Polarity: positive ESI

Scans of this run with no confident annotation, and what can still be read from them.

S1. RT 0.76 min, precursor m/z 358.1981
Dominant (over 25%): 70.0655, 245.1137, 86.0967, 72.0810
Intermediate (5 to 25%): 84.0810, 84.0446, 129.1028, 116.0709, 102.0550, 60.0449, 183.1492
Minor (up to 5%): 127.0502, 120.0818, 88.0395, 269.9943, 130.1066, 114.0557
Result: Tentatively Ile-Pro-Glu, CCC(C)C(N)C(=O)N1CCCC1C(=O)NC(CCC(=O)O)C(=O)O or a related isomer (C16H27N3O6, [M+H]+). This scan alone may not settle the call. (p = 0.51).
Peaks:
  245.1137 C10H17N2O5+
  183.1492 C10H19N2O+
  129.1028 C6H13N2O+
  127.0502 C5H7N2O2+
  120.0818 C8H10N+
  116.0709 C5H10NO2+
  102.0550 C4H8NO2+
  88.0395 C3H6NO2+
  86.0967 C5H12N+
  84.0810 C5H10N+
  84.0446 C4H6NO+
  72.0810 C4H10N+
  70.0655 C4H8N+
  60.0449 C2H6NO+
Chance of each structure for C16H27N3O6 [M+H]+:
  Ile-Pro-Glu, CCC(C)C(N)C(=O)N1CCCC1C(=O)NC(CCC(=O)O)C(=O)O 11%
  Leu-Pro-Glu, CC(C)CC(N)C(=O)N1CCCC1C(=O)NC(CCC(=O)O)C(=O)O 8%
  something else 81%

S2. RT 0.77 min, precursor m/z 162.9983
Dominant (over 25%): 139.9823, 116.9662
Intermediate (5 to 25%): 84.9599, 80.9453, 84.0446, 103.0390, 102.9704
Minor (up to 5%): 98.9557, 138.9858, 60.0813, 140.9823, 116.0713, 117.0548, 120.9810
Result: Likely inorganic or metal-containing ion. This scan alone may not settle the call. (p = 0.78)

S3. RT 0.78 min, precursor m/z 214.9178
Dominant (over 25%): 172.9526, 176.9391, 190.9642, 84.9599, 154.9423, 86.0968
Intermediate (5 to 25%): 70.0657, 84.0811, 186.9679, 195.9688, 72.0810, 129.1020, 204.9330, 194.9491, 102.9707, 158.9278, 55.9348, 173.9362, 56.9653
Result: Likely inorganic or metal-containing ion. (p = 0.80)

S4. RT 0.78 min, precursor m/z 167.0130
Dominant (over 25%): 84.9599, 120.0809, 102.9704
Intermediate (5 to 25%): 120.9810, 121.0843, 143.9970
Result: Likely calcium adduct ion: CaC5H7N2O2+. (p = 0.86)

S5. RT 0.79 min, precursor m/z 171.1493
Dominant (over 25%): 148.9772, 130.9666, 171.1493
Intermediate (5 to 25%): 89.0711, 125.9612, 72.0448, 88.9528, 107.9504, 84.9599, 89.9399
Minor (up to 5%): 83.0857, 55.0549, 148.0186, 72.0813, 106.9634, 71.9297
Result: Best ion formula, uncertain: C9H19N2O+. Some main peaks are unassigned, so the spectrum may be mixed.

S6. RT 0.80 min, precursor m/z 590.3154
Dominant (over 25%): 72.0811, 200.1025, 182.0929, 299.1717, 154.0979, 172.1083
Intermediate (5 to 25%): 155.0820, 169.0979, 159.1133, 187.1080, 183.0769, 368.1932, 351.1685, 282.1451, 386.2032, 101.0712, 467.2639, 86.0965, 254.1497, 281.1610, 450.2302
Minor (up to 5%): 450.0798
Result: C24H44N7O10+; most likely C24H43N7O10 as [M+H]+. No structure assigned. (p = 0.79).
Peaks:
  450.2302 C16H32N7O8+
  282.1451 C13H20N3O4+
  254.1497 C12H20N3O3+
  200.1025 C8H14N3O3+
  187.1080 C8H15N2O3+
  183.0769 C8H11N2O3+
  182.0929 C8H12N3O2+
  172.1083 C7H14N3O2+
  169.0979 C8H13N2O2+
  159.1133 C7H15N2O2+
  155.0820 C7H11N2O2+
  154.0979 C7H12N3O+
  101.0712 C4H9N2O+
  86.0965 C5H12N+
  72.0811 C4H10N+
Chance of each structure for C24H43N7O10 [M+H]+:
  CC(NC(=O)C(N)CCC(N)=O)C(=O)NC(C(=O)NC(CO)C(=O)NC(C(=O)NC(CO)C(=O)O)C(C)C)C(C)C (in silico) 15%
  something else 85%

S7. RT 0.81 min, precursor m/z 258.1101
Dominant (over 25%): 104.1071
Intermediate (5 to 25%): 258.1104, 86.0967, 70.0656, 131.0730, 72.0812
Minor (up to 5%): 234.9517, 84.0808, 124.9996, 129.1022, 84.9599, 184.0739, 140.0682
Result: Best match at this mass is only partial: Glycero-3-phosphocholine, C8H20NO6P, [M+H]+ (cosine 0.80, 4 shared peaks). Formula candidates: C8H21NO6P+ (score 0.55, explains 64%); C10H21KNO4+ (score 0.14, explains 72%); C13H17NNaO3+ (score 0.11, explains 76%). Assuming C8H21NO6P+: main product ions: 124.9996 C2H6O4P+, 104.1071 C5H14NO+, 86.0967 C5H12N+, 84.0808 C5H10N+, 72.0812 C4H10N+, 70.0656 C4H8N+.

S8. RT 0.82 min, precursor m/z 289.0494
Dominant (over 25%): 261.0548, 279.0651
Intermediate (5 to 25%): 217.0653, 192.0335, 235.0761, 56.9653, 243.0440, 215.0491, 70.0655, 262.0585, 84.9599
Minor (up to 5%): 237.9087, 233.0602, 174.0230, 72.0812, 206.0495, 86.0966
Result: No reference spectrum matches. No confident formula. Neutral losses: CO to 261.0548. Fragments with one fitting formula: 70.0655 C4H8N+.

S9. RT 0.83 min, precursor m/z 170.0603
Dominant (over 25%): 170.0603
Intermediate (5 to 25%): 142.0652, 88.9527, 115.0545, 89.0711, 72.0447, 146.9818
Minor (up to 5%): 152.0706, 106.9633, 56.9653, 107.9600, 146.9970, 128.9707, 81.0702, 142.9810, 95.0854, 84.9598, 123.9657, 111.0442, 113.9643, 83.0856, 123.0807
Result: Ion formula C11H8NO+; adduct and structure open. This scan alone may not settle the call.

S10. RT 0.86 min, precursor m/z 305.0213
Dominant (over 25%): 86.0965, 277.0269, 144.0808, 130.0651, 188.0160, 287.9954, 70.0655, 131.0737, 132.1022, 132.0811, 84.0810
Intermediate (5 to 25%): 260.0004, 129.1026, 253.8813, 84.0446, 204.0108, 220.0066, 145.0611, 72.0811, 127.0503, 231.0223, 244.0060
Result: Likely iron adduct ion: FeC12H13N2O4+. This scan alone may not settle the call. (p = 0.69)

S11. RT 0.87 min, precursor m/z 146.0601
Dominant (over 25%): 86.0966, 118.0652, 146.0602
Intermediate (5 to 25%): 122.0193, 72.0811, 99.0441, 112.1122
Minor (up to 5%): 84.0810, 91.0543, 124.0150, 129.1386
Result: Ion formula C9H8NO+; adduct and structure open. May be an in-source fragment. Some main peaks are unassigned, so the spectrum may be mixed.

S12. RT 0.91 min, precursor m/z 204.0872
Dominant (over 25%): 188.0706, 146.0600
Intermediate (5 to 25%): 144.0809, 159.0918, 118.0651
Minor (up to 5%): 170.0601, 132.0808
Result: Best ion formula, uncertain: C8H14NO5+. This scan alone may not settle the call. Some main peaks are unassigned, so the spectrum may be mixed.

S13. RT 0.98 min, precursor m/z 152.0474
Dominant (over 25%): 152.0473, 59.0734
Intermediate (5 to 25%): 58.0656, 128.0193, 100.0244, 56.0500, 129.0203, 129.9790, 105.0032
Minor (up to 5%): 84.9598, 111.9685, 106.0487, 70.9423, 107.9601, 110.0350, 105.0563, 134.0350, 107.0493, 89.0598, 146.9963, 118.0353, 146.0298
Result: Best ion formula, uncertain: C6H11KNO+. This ion alone may not settle the call.

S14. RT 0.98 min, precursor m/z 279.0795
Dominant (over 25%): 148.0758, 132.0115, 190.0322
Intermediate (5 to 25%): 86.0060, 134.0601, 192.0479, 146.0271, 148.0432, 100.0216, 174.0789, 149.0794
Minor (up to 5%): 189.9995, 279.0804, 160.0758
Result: Tentatively O=C(O)C1CSC(Cc2c[nH]c3ccc(O)cc23)N1 (C13H14N2O3S, [M+H]+). (p = 0.66).
Peaks:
  279.0804 precursor
  192.0479 C10H10NOS+ loss of C3H5NO2
  190.0322 C10H8NOS+ loss of C3H7NO2
  160.0758 C10H10NO+
  148.0758 C9H10NO+
  148.0432 C5H10NO2S+
  146.0271 C5H8NO2S+
  134.0601 C8H8NO+
  132.0115 C4H6NO2S+
  100.0216 C4H6NS+
  86.0060 C3H4NS+
Chance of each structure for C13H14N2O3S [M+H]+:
  O=C(O)C1CSC(Cc2c[nH]c3ccc(O)cc23)N1 66%
  something else 34%

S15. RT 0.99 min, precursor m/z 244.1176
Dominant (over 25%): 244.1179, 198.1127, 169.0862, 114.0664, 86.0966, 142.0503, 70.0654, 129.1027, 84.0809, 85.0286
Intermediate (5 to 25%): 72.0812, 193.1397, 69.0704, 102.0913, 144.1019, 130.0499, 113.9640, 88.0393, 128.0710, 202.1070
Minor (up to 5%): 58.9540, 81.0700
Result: C11H18NO5+; most likely C11H17NO5 as [M+H]+. No structure assigned. Likely class: Carboxylic acids and derivatives. (p = 0.82).
Peaks:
  244.1179 precursor
  202.1070 C9H16NO4+ loss of C2H2O
  198.1127 C10H16NO3+ loss of CH2O2
  169.0862 C9H13O3+ loss of C2H5NO2
  144.1019 C7H14NO2+
  142.0503 C6H8NO3+
  130.0499 C5H8NO3+
  128.0710 C6H10NO2+
  102.0913 C5H12NO+
  88.0393 C3H6NO2+
  86.0966 C5H12N+
  85.0286 C4H5O2+
  84.0809 C5H10N+
  81.0700 C6H9+
  72.0812 C4H10N+
  70.0654 C4H8N+
  69.0704 C5H9+

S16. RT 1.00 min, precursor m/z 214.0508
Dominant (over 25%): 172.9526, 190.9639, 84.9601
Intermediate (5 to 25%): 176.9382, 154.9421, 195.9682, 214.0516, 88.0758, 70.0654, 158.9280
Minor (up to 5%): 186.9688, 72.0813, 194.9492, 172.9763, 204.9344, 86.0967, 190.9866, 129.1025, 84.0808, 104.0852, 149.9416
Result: Ion formula C7H13NNaO3S+; adduct and structure open. This ion alone may not settle the call. Some main peaks are unassigned, so the spectrum may be mixed.

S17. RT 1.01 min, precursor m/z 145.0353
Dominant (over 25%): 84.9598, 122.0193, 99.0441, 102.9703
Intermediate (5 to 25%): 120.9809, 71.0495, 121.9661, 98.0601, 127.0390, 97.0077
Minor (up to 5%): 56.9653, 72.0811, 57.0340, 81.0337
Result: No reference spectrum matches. No confident formula. Fragments with one fitting formula: 99.0441 C5H7O2+, 71.0495 C4H7O+.

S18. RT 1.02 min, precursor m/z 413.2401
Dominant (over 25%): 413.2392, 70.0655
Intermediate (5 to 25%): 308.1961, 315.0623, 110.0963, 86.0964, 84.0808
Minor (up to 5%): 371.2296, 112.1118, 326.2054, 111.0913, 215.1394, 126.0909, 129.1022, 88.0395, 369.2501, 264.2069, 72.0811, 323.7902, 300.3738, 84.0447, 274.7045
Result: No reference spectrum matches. No confident formula. Neutral losses: C2H2O to 371.2296, CO2 to 369.2501. Fragments with one fitting formula: 129.1022 C6H13N2O+, 112.1118 C7H14N+, 111.0913 C6H11N2+, 110.0963 C7H12N+, 88.0395 C3H6NO2+, 86.0964 C5H12N+, 84.0808 C5H10N+, 84.0447 C4H6NO+, 72.0811 C4H10N+, 70.0655 C4H8N+. Often a marker: 86.0964 (leucine or isoleucine immonium), 84.0808 (lysine or pipecolate immonium), 70.0655 (proline immonium); isomers are possible.

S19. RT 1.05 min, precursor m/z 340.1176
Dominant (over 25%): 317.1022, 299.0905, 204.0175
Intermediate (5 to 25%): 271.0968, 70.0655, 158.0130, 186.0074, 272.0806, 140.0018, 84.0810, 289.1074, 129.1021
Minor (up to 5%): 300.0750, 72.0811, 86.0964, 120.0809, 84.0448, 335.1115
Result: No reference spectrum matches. No confident formula. Fragments with one fitting formula: 84.0810 C5H10N+, 70.0655 C4H8N+. Often a marker: 70.0655 (proline immonium); isomers are possible.

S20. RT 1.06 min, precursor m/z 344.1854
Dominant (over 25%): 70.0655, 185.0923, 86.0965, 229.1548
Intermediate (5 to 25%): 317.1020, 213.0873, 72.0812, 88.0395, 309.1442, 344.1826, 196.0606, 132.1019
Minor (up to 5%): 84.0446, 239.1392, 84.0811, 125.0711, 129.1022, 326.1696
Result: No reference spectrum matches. No confident formula. Fragments with one fitting formula: 132.1019 C6H14NO2+, 88.0395 C3H6NO2+, 86.0965 C5H12N+, 72.0812 C4H10N+, 70.0655 C4H8N+. Often a marker: 86.0965 (leucine or isoleucine immonium), 70.0655 (proline immonium); isomers are possible.

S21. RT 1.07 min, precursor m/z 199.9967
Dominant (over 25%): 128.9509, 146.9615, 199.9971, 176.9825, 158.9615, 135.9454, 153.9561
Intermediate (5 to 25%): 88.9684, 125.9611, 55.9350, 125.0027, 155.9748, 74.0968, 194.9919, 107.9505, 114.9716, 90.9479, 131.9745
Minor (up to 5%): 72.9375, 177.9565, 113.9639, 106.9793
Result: Likely inorganic or metal-containing ion. (p = 0.80)

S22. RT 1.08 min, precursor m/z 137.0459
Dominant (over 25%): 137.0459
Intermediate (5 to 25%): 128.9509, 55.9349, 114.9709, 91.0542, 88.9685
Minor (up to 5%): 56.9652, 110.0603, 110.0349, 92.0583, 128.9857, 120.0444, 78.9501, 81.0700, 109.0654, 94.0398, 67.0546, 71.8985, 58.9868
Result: Best ion formula, uncertain: C5H5N4O+. May be an in-source fragment.
